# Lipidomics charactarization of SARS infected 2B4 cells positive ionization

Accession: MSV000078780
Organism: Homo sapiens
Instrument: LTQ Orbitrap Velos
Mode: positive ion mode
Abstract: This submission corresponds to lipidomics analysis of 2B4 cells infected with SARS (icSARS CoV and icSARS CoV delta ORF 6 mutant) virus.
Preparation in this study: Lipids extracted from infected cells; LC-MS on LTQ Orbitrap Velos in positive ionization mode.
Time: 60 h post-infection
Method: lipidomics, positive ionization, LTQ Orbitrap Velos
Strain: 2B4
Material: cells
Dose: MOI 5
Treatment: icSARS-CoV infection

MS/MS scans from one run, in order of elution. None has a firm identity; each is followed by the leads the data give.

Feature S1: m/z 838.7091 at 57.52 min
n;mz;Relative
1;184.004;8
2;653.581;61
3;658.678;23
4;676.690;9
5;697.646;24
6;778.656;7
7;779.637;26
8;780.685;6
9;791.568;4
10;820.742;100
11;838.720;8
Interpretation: Tentative composition C50H96NO8+. A better scan would help confirm this.

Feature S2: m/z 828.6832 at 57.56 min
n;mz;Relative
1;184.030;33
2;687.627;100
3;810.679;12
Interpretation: C48H95NO7P+; most likely C48H94NO7P as [M+H]+. No structure assigned. Likely class: Glycerophospholipids. A better scan would help confirm this. (p = 0.85).
Annotated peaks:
687.627 C45H83O4+
810.679 C48H93NO6P+

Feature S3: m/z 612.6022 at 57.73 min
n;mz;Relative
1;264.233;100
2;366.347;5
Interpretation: Candidate ion formulas, none certain: C42H78NO+ (score 0.28, explains 41%). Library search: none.
